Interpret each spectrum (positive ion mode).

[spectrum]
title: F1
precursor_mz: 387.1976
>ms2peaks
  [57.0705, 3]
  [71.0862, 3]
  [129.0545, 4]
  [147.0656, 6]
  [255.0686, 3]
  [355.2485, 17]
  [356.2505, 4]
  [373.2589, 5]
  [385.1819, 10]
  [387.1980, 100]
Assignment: Small ions: 147.0656 C6H11O4+, 71.0862 C5H11+, 57.0705 C4H9+. No formula scored well. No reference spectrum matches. Elutes at 1475 s.

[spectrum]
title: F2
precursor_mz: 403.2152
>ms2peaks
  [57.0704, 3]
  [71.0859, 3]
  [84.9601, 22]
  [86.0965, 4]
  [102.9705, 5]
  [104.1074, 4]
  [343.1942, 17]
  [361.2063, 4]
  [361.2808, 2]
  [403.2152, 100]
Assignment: Precursor loses C2H2O to 361.2063, C2H4O2 to 343.1942. Small ions: 104.1074 C5H14NO+, 86.0965 C5H12N+, 71.0859 C5H11+, 57.0704 C4H9+. Possible markers: 104.1074 (choline). No formula scored well. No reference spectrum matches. Elutes at 1485 s.

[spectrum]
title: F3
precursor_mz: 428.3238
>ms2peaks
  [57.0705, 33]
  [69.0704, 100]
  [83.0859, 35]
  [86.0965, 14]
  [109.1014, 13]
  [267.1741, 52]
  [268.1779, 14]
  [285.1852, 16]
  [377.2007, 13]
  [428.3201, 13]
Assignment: Small ions: 109.1014 C8H13+, 86.0965 C5H12N+, 83.0859 C6H11+, 69.0704 C5H9+, 57.0705 C4H9+. No formula scored well. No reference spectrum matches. Elutes at 1485 s.

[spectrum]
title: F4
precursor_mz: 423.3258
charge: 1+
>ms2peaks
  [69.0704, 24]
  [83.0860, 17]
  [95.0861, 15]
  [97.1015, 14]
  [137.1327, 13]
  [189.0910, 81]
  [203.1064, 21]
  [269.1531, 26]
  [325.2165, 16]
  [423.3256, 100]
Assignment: C29H43O2+; most likely C29H42O2 as [M+H]+. No structure assigned. Likely class: Steroids and steroid derivatives. (p = 0.77). Elutes at 1487 s.
Annotated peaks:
- 69.0704 = C5H9+
- 83.0860 = C6H11+
- 95.0861 = C7H11+
- 97.1015 = C7H13+
- 137.1327 = C10H17+
- 189.0910 = C12H13O2+
- 203.1064 = C13H15O2+
- 325.2165 = C22H29O2+ (loss of C7H14)
- 423.3256 = C29H43O2+ (precursor)

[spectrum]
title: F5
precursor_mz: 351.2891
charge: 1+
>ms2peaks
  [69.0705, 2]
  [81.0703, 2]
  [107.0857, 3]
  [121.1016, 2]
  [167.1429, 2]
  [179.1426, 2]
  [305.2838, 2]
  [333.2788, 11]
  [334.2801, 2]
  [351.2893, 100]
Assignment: Tentatively 3,4-Dimethyl-5-pentyl-2-furanundecanoic acid, CCCCCc1oc(CCCCCCCCCCC(=O)O)c(C)c1C or a related isomer (C22H38O3, [M+H]+). (p = 0.62). Elutes at 1498 s.
Annotated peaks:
- 69.0705 = C5H9+
- 81.0703 = C6H9+
- 107.0857 = C8H11+
- 121.1016 = C9H13+
- 167.1429 = C11H19O+
- 179.1426 = C12H19O+
- 305.2838 = C21H37O+ (loss of CH2O2)
- 333.2788 = C22H37O2+ (loss of H2O)
- 351.2893 = C22H39O3+ (precursor)
Candidates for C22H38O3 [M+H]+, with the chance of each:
- 3,4-Dimethyl-5-pentyl-2-furanundecanoic acid, CCCCCc1oc(CCCCCCCCCCC(=O)O)c(C)c1C (0.62)
- not listed (0.38)

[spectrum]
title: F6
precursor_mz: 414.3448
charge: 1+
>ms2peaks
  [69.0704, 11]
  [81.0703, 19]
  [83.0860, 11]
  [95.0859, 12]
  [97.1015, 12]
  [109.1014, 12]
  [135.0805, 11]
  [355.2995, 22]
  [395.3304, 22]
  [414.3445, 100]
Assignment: Ion formula probably C28H45O2+. Likely class: Steroids and steroid derivatives. The selected precursor is its M+1 isotope peak. (p = 0.90). Elutes at 1501 s.

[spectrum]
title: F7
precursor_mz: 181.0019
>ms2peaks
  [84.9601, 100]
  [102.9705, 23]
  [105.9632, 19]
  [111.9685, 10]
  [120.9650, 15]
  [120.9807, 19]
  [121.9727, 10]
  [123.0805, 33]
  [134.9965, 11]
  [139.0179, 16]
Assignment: Reads as calcium adduct ion (CaC4H8NO3Na+). (p = 0.65). Elutes at 1503 s.

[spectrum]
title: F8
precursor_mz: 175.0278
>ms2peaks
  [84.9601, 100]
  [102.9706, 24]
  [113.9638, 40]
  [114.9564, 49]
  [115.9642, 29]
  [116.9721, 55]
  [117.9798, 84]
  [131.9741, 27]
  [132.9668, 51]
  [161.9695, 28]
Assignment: Reads as inorganic or metal-containing ion. (p = 0.80). Elutes at 1515 s.

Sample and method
Sample origin: Pavona decussata
Instrument: ThermoTM Q-ExactiveTM mass spectrometer
Preparation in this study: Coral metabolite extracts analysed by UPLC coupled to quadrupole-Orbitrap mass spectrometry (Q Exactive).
Run details: material: coral
Title: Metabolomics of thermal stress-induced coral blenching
